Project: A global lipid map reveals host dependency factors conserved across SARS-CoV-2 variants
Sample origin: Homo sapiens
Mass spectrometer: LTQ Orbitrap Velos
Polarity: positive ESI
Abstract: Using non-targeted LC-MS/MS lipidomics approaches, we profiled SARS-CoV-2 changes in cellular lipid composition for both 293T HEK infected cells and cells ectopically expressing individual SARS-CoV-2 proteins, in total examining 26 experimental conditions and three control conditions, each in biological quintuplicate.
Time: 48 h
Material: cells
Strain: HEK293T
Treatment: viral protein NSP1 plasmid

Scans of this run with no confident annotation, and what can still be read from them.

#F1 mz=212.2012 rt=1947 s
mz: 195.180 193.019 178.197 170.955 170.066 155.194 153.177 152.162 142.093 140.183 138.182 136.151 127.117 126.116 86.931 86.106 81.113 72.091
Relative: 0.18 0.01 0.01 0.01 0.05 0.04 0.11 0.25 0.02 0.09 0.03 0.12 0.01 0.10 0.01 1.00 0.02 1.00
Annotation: Best ion formula, uncertain: C13H26NO+. This scan alone may not settle the call. Much of the strong signal is not assigned to this ion.

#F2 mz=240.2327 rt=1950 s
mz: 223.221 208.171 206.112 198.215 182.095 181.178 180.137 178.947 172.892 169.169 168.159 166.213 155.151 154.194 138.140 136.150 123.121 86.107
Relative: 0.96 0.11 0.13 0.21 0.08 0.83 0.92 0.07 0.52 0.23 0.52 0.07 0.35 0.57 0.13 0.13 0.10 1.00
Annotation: The ion is C15H30NO+. This scan alone may not settle the call. Much of the strong signal is not assigned to this ion.

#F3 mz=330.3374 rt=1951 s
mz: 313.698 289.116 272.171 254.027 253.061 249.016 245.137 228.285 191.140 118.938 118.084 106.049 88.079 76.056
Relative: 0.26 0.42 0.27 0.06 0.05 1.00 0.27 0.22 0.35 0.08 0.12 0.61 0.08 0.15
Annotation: Best ion formula, uncertain: C20H44NO2+. This scan alone may not settle the call. Much of the strong signal is not assigned to this ion.

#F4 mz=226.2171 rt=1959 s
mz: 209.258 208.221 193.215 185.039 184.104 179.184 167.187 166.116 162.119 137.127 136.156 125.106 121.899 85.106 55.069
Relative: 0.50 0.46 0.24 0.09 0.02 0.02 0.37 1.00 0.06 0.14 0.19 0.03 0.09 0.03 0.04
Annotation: Best ion formula, uncertain: C14H28NO+. This scan alone may not settle the call. Much of the strong signal is not assigned to this ion.

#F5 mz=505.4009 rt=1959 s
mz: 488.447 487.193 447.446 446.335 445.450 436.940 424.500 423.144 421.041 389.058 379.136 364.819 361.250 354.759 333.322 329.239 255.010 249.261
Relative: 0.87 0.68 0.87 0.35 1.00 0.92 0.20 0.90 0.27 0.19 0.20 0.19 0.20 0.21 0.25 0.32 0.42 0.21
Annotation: Best ion formula, uncertain: C30H53N2O4+. This scan alone may not settle the call. Much of the strong signal is not assigned to this ion.

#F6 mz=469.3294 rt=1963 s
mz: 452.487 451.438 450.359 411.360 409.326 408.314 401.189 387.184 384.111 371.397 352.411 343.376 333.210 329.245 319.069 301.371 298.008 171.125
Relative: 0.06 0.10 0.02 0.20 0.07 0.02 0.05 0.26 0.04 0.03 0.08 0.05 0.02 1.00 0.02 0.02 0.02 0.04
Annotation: Ion C28H46NaO4+, likely [M+Na]+ of C28H46O4; structure open. Class: Benzene and substituted derivatives. This scan alone may not settle the call. Estimated probability 0.71.
Peak formulas, by exact mass: 329.245 C20H34NaO2+

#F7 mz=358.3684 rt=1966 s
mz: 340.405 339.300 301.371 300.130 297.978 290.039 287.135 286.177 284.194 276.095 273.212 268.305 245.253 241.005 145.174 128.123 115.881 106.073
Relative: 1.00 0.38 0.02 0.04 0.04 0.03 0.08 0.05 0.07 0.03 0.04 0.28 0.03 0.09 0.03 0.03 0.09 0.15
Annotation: Best ion formula, uncertain: C22H48NO2+. Much of the strong signal is not assigned to this ion.

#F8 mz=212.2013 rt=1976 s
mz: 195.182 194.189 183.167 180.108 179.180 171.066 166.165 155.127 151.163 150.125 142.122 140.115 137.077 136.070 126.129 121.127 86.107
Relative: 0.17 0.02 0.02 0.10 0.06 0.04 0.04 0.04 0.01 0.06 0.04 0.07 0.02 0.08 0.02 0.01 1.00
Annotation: The ion is C13H26NO+. This scan alone may not settle the call. Much of the strong signal is not assigned to this ion.

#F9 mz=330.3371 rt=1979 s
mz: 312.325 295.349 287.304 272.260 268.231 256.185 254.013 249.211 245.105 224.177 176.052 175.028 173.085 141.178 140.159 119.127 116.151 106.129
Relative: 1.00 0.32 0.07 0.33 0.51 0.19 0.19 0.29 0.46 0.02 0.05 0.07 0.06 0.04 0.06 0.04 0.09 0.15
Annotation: Best ion formula, uncertain: C20H44NO2+. Much of the strong signal is not assigned to this ion.

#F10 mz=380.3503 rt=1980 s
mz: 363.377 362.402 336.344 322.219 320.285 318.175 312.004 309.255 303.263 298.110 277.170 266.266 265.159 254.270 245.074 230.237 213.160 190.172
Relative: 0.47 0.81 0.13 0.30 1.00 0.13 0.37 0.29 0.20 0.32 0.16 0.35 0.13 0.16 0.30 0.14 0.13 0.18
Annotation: The ion is C22H47NNaO2+. Another ion of the same compound would help confirm this. Much of the strong signal is not assigned to this ion.

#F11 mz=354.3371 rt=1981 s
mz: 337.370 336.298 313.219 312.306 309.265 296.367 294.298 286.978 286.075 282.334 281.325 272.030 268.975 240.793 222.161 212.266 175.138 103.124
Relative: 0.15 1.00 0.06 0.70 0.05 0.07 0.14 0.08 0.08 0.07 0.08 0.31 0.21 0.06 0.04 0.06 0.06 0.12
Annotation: Best ion formula, uncertain: C22H44NO2+. Much of the strong signal is not assigned to this ion.

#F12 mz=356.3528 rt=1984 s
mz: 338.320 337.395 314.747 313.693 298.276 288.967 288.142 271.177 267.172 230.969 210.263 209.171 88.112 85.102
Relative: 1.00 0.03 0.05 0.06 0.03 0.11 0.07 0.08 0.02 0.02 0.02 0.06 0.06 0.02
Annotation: The ion is C22H46NO2+.

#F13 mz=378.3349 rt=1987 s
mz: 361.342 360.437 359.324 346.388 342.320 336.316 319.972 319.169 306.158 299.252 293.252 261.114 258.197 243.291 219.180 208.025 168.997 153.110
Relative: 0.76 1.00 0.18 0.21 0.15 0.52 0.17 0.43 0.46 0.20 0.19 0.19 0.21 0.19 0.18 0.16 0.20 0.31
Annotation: The ion is C22H45NNaO2+. Another ion of the same compound would help confirm this. Much of the strong signal is not assigned to this ion.

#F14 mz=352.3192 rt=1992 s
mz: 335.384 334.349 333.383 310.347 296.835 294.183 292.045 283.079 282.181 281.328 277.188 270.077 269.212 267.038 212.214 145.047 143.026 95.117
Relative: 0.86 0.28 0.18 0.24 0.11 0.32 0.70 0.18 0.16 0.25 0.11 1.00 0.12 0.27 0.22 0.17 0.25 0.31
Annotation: Best ion formula, uncertain: C20H43NNaO2+. Another ion of the same compound would help confirm this. Much of the strong signal is not assigned to this ion.

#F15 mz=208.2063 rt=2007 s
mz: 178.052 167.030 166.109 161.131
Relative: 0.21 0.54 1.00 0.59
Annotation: Best ion formula, uncertain: C14H26N+. Much of the strong signal is not assigned to this ion.

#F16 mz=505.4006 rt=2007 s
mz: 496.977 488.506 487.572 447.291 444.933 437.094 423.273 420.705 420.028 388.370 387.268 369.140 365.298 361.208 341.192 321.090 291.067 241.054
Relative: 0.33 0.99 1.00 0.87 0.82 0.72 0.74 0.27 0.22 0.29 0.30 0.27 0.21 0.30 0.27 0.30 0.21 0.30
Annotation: Best ion formula, uncertain: C30H53N2O4+. This scan alone may not settle the call. Much of the strong signal is not assigned to this ion.

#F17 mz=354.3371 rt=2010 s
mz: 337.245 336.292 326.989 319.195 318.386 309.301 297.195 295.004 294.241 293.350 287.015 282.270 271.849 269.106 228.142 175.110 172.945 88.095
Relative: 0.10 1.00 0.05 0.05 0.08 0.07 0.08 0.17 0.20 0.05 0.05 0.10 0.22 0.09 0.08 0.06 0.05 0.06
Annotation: Best ion formula, uncertain: C22H44NO2+. Much of the strong signal is not assigned to this ion.

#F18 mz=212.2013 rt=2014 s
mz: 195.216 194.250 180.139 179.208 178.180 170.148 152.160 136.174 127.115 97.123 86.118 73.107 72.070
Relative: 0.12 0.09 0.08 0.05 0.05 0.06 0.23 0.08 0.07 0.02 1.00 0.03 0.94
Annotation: Best ion formula, uncertain: C13H26NO+. This scan alone may not settle the call. Much of the strong signal is not assigned to this ion.

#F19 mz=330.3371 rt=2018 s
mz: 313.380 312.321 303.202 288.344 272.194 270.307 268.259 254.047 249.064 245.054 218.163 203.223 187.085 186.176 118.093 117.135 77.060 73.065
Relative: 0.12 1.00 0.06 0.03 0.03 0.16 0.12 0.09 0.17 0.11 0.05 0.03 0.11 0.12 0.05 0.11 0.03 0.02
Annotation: Best ion formula, uncertain: C20H44NO2+. Much of the strong signal is not assigned to this ion.

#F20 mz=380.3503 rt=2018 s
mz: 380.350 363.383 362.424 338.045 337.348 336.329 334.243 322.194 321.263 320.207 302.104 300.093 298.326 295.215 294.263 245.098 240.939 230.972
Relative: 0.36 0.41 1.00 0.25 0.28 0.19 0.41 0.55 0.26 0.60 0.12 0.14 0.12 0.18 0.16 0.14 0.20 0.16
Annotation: Best ion formula, uncertain: C22H47NNaO2+. Another ion of the same compound would help confirm this. Much of the strong signal is not assigned to this ion.

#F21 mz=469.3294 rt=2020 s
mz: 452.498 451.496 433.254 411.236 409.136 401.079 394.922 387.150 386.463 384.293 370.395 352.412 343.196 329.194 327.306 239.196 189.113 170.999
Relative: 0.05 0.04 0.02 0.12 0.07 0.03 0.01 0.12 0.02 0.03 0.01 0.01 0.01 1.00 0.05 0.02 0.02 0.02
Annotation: Best ion formula, uncertain: C28H46NaO4+. This scan alone may not settle the call. Much of the strong signal is not assigned to this ion.

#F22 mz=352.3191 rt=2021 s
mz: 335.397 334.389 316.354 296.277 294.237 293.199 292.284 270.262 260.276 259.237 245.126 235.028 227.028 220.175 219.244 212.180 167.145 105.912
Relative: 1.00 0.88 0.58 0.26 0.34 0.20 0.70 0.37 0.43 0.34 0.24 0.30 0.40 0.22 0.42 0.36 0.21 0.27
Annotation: Best ion formula, uncertain: C20H43NNaO2+. Another ion of the same compound would help confirm this. Much of the strong signal is not assigned to this ion.

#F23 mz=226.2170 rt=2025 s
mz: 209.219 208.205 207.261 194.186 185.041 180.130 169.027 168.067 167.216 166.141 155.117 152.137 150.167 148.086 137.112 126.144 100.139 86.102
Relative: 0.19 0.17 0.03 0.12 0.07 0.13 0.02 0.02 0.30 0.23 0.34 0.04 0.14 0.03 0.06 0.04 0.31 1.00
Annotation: Best ion formula, uncertain: C14H28NO+. This scan alone may not settle the call. Much of the strong signal is not assigned to this ion.

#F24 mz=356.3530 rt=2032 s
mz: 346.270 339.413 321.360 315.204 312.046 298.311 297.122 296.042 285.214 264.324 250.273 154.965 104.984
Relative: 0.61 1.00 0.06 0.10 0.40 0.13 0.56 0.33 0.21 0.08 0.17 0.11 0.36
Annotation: The ion is C22H46NO2+. This scan alone may not settle the call. Much of the strong signal is not assigned to this ion.

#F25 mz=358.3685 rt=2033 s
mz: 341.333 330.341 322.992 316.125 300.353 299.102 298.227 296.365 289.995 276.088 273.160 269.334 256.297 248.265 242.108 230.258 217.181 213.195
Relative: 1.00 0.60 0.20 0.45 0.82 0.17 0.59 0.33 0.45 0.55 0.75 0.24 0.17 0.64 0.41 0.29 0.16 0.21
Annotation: Best ion formula, uncertain: C22H48NO2+. Much of the strong signal is not assigned to this ion.

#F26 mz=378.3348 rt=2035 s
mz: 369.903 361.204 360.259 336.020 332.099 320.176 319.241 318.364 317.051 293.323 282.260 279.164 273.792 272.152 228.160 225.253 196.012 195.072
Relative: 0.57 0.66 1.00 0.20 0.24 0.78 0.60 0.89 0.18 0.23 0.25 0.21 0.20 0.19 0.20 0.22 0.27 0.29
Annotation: The ion is C22H45NNaO2+. Another ion of the same compound would help confirm this. Much of the strong signal is not assigned to this ion.
